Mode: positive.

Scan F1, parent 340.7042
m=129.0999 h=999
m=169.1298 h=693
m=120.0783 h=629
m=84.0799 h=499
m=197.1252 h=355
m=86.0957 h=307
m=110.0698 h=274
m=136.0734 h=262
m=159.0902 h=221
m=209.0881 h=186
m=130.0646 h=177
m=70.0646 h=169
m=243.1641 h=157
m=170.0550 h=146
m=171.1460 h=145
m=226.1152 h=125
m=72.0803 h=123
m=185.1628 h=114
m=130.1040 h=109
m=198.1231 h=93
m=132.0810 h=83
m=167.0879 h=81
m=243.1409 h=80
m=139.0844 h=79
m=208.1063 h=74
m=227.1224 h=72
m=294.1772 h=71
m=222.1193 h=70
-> Small ions: 86.0957 C5H12N+, 84.0799 C5H10N+, 72.0803 C4H10N+, 70.0646 C4H8N+. Possible markers: 86.0957 (leucine or isoleucine immonium), 84.0799 (lysine or pipecolate immonium), 70.0646 (proline immonium). RT = 3.4 min

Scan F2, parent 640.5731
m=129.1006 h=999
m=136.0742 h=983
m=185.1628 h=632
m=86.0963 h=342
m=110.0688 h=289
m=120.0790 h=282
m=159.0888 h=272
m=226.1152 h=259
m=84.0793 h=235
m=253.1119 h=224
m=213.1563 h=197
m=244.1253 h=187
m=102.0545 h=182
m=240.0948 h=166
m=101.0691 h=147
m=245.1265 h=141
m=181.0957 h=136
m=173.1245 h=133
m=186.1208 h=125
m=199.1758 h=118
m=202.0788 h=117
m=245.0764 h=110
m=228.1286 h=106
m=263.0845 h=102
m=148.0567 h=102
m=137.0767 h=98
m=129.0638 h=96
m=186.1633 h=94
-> Small ions: 102.0545 C4H8NO2+, 101.0691 C4H9N2O+, 86.0963 C5H12N+, 84.0793 C5H10N+. Possible markers: 86.0963 (leucine or isoleucine immonium), 84.0793 (lysine or pipecolate immonium). RT = 3.5 min

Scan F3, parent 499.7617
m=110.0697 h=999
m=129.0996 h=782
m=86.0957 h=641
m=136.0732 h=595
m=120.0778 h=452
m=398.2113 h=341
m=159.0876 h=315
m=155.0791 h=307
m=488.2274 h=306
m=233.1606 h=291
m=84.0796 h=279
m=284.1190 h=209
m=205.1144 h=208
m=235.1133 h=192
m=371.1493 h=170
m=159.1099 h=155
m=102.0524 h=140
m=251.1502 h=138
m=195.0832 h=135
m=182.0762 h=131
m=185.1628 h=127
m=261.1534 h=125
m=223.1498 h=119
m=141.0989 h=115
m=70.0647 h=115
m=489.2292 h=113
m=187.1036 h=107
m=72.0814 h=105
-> Small ions: 86.0957 C5H12N+, 84.0796 C5H10N+, 72.0814 C4H10N+, 70.0647 C4H8N+. Possible markers: 86.0957 (leucine or isoleucine immonium), 84.0796 (lysine or pipecolate immonium). RT = 3.3 min

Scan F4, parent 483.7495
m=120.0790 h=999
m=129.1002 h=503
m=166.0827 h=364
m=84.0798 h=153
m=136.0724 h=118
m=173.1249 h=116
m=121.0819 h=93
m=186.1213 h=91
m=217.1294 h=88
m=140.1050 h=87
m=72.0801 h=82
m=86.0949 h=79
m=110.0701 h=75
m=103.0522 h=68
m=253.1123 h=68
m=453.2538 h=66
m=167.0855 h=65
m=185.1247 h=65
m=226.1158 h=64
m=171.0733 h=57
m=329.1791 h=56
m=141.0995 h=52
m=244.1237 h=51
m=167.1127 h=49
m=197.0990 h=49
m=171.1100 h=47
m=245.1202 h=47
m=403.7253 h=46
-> Small ions: 86.0949 C5H12N+, 84.0798 C5H10N+, 72.0801 C4H10N+. Possible markers: 84.0798 (lysine or pipecolate immonium). RT = 3.4 min

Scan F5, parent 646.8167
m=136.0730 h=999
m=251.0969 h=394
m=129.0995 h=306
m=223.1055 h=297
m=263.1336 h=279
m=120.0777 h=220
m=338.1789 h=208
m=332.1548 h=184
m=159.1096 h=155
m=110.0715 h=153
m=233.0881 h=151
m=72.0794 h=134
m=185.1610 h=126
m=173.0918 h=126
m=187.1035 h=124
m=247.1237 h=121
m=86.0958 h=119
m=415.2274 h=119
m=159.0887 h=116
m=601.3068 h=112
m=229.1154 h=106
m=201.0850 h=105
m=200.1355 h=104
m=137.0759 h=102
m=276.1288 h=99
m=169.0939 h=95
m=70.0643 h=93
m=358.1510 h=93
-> Small ions: 86.0958 C5H12N+, 72.0794 C4H10N+, 70.0643 C4H8N+. RT = 3.3 min

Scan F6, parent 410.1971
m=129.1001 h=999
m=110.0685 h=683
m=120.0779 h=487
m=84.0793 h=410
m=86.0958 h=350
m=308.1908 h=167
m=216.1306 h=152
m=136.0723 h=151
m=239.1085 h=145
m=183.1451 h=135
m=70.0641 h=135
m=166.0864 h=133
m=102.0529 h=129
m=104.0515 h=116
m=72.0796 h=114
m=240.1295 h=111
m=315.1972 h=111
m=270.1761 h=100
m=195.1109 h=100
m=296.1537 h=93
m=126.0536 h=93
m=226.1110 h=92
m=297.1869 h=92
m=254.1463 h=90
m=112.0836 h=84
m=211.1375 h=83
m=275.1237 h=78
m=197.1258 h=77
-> Losses from the precursor: C12H20O10 to 86.0958. Small ions: 102.0529 C4H8NO2+, 86.0958 C5H12N+, 84.0793 C5H10N+, 72.0796 C4H10N+, 70.0641 C4H8N+. Possible markers: 86.0958 (leucine or isoleucine immonium), 84.0793 (lysine or pipecolate immonium). RT = 3.3 min

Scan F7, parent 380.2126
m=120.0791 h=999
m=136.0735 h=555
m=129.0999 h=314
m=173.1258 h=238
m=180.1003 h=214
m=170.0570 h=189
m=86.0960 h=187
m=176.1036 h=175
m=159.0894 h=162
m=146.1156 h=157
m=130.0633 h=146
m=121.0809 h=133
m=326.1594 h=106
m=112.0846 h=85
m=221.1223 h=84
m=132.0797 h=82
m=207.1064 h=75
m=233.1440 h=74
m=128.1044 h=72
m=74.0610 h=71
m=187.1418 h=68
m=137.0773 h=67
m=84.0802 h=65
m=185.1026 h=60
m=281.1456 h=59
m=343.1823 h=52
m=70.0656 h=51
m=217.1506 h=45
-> [M+H]+ of C19H29N3O5; a weak lead is Thr-Leu-Phe, CC(C)CC(NC(=O)C(N)C(C)O)C(=O)NC(Cc1ccccc1)C(=O)O or something close to it. This scan alone may not settle the call. RT = 3.4 min.
Structure candidates for C19H29N3O5 [M+H]+, most likely first: Thr-Leu-Phe, CC(C)CC(NC(=O)C(N)C(C)O)C(=O)NC(Cc1ccccc1)C(=O)O, p=0.08 | Thr-Phe-Leu, CC(C)CC(NC(=O)C(Cc1ccccc1)NC(=O)C(N)C(C)O)C(=O)O, p=0.05 | Thr-Phe-Ile, CCC(C)C(NC(=O)C(Cc1ccccc1)NC(=O)C(N)C(C)O)C(=O)O, p=0.04 | Thr-Ile-Phe, CCC(C)C(NC(=O)C(N)C(C)O)C(=O)NC(Cc1ccccc1)C(=O)O, p=0.03 | other, p=0.80
Peak assignments: 70.0656 C4H8N+ | 74.0610 C3H8NO+ | 84.0802 C5H10N+ | 86.0960 C5H12N+ | 112.0846 C5H10N3+ | 130.0633 C9H8N+ | 132.0797 C9H10N+ | 136.0735 C8H10NO+ | 146.1156 C7H16NO2+ | 159.0894 C10H11N2+ | 173.1258 C8H17N2O2+ | 180.1003 C10H14NO2+ | 187.1418 C9H19N2O2+ | 281.1456 C14H21N2O4+ (C5H9NO lost)

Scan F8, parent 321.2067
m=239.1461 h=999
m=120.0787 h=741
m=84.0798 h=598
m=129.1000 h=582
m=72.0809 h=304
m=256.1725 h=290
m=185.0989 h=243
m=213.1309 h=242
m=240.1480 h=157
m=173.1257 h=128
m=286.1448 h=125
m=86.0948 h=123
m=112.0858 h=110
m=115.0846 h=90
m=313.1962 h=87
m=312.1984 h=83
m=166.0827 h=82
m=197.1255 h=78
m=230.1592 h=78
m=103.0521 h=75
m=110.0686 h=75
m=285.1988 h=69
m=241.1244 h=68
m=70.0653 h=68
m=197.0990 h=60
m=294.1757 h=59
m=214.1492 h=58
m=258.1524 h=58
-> Small ions: 115.0846 C5H11N2O+, 86.0948 C5H12N+, 84.0798 C5H10N+, 72.0809 C4H10N+, 70.0653 C4H8N+. Possible markers: 84.0798 (lysine or pipecolate immonium). RT = 3.3 min

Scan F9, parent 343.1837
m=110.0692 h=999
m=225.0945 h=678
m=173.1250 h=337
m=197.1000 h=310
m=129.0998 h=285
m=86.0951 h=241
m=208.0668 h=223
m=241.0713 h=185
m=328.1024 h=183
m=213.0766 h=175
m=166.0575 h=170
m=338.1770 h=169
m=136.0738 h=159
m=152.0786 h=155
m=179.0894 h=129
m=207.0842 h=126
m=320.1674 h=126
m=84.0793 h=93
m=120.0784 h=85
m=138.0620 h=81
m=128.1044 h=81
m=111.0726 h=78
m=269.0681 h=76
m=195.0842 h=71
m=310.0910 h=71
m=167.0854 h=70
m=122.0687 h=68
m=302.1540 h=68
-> Tentative composition C16H27N2O6+. This ion alone may not settle the call. RT = 3.3 min

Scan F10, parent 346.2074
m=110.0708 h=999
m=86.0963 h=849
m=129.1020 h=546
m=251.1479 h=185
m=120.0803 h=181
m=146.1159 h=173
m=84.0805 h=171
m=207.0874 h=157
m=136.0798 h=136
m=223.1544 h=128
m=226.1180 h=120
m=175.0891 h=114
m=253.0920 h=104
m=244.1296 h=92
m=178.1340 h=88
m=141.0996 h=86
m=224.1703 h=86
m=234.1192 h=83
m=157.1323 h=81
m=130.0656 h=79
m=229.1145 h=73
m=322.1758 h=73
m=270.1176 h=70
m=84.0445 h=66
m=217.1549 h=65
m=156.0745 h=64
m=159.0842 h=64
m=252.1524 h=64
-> Small ions: 86.0963 C5H12N+, 84.0805 C5H10N+. Possible markers: 86.0963 (leucine or isoleucine immonium), 84.0805 (lysine or pipecolate immonium). RT = 3.5 min

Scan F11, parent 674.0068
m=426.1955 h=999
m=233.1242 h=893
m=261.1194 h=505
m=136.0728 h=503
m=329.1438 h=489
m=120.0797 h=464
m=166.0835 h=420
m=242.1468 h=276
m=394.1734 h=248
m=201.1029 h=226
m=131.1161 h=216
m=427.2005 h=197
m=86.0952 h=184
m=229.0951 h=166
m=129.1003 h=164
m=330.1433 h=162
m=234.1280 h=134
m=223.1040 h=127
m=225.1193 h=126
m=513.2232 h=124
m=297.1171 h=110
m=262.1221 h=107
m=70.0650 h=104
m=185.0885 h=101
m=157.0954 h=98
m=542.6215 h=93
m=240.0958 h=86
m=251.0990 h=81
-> Small ions: 86.0952 C5H12N+, 70.0650 C4H8N+. Possible markers: 86.0952 (leucine or isoleucine immonium). RT = 3.4 min

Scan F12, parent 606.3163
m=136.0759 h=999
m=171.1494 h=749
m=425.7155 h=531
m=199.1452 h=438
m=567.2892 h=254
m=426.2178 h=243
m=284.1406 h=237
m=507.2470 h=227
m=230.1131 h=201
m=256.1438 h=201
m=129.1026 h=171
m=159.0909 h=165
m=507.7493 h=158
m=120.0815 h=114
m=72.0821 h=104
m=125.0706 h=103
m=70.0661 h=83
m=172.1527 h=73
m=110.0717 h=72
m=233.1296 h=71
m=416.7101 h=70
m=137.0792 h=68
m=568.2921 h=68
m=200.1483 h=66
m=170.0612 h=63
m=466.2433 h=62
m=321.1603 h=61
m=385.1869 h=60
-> Small ions: 72.0821 C4H10N+, 70.0661 C4H8N+. RT = 3.5 min

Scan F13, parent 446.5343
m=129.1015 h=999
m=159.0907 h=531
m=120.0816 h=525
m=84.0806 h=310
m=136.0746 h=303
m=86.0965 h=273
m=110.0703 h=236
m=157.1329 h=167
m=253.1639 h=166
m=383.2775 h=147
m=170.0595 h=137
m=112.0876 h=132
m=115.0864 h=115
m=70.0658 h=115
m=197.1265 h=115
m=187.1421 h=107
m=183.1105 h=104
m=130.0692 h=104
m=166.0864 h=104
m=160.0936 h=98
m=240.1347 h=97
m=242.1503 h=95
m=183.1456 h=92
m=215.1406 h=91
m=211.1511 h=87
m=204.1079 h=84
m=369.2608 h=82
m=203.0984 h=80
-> Small ions: 115.0864 C5H11N2O+, 86.0965 C5H12N+, 84.0806 C5H10N+, 70.0658 C4H8N+. Possible markers: 86.0965 (leucine or isoleucine immonium), 84.0806 (lysine or pipecolate immonium). RT = 3.5 min

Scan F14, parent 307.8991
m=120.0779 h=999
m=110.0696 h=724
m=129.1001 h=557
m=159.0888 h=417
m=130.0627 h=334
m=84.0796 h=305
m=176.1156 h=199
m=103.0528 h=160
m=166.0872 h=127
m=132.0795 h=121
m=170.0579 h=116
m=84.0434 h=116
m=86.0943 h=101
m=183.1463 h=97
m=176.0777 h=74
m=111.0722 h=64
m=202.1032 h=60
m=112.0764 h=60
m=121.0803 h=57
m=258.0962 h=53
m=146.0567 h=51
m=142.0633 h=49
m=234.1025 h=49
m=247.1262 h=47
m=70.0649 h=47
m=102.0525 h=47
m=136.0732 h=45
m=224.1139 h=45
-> Small ions: 86.0943 C5H12N+, 84.0796 C5H10N+. Possible markers: 84.0796 (lysine or pipecolate immonium). RT = 3.3 min

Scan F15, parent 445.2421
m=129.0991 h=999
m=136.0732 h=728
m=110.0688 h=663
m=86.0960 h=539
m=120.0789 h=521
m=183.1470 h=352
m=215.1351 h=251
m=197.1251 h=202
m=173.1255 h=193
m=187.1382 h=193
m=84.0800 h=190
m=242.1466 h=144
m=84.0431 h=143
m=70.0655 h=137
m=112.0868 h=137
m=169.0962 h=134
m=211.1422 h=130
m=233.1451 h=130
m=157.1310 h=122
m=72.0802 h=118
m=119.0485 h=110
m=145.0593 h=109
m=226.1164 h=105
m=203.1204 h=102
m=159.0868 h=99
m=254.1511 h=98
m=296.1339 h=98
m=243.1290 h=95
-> Small ions: 86.0960 C5H12N+, 84.0800 C5H10N+, 72.0802 C4H10N+, 70.0655 C4H8N+. Possible markers: 86.0960 (leucine or isoleucine immonium), 84.0800 (lysine or pipecolate immonium). RT = 3.3 min

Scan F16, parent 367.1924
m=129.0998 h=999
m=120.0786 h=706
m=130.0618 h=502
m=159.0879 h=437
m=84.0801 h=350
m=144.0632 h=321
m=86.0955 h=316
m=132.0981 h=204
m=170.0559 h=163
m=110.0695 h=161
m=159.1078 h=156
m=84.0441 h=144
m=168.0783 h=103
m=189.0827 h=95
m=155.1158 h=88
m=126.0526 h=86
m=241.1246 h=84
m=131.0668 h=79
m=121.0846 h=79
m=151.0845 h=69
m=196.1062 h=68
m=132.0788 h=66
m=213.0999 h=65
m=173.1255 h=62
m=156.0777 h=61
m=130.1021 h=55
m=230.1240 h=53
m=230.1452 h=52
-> Small ions: 86.0955 C5H12N+, 84.0801 C5H10N+. Possible markers: 86.0955 (leucine or isoleucine immonium), 84.0801 (lysine or pipecolate immonium). RT = 3.4 min

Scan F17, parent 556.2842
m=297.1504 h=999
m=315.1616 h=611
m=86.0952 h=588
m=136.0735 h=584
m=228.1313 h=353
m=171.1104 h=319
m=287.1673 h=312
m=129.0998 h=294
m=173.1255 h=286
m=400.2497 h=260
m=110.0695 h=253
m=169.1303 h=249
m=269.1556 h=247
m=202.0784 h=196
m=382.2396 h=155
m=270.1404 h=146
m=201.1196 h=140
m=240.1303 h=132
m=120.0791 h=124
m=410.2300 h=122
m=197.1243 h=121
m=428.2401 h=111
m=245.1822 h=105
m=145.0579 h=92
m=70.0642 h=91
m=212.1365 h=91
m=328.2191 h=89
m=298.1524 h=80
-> Losses from the precursor: C6H10O4 to 410.2300. Small ions: 86.0952 C5H12N+, 70.0642 C4H8N+. Possible markers: 86.0952 (leucine or isoleucine immonium). RT = 3.4 min

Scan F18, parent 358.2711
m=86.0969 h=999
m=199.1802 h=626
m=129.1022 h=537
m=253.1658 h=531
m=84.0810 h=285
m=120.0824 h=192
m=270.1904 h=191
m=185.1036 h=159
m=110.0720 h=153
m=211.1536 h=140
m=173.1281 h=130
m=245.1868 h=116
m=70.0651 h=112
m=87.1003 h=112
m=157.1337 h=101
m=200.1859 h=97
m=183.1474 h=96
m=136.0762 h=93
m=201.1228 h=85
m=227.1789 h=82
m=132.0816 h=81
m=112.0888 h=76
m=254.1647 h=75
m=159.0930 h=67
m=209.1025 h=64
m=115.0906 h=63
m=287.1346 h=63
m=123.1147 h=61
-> Ion C18H36N3O4+, likely [M+H]+ of C18H35N3O4; structure open. This scan alone may not settle the call. RT = 3.5 min.
Structure candidates for C18H35N3O4 [M+H]+, most likely first: Leu-leu-leu, CC(C)CC(N)C(=O)NC(CC(C)C)C(=O)NC(CC(C)C)C(=O)O, p=0.12 | Leu-Leu-Ile, CCC(C)C(NC(=O)C(CC(C)C)NC(=O)C(N)CC(C)C)C(=O)O, p=0.03 | Ile-Ile-Ile, CCC(C)C(N)C(=O)NC(C(=O)NC(C(=O)O)C(C)CC)C(C)CC, p=0.03 | other, p=0.82
Peak assignments: 70.0651 C4H8N+ | 84.0810 C5H10N+ | 86.0969 C5H12N+ | 123.1147 C9H15+ | 132.0816 C9H10N+ | 136.0762 C8H10NO+ | 157.1337 C8H17N2O+ | 173.1281 C8H17N2O2+ | 183.1474 C10H19N2O+ | 199.1802 C11H23N2O+ | 201.1228 C9H17N2O3+ | 227.1789 C17H23+

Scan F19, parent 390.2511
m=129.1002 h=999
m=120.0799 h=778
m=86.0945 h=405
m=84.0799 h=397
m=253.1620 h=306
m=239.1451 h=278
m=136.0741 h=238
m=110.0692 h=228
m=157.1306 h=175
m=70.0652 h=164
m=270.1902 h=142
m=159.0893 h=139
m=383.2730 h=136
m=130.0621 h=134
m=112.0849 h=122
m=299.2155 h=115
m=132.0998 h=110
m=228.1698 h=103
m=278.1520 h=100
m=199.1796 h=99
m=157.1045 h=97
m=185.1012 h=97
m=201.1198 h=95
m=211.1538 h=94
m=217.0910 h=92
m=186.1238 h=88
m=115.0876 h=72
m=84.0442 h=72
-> Small ions: 115.0876 C5H11N2O+, 86.0945 C5H12N+, 84.0799 C5H10N+, 70.0652 C4H8N+. Possible markers: 86.0945 (leucine or isoleucine immonium), 84.0799 (lysine or pipecolate immonium), 70.0652 (proline immonium). RT = 3.3 min

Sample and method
Sample origin: Mus musculus
Acquired on: impact
Method: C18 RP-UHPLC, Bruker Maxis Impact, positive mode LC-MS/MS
Keywords: GNPS, Metabolomics, mus musculus
Repository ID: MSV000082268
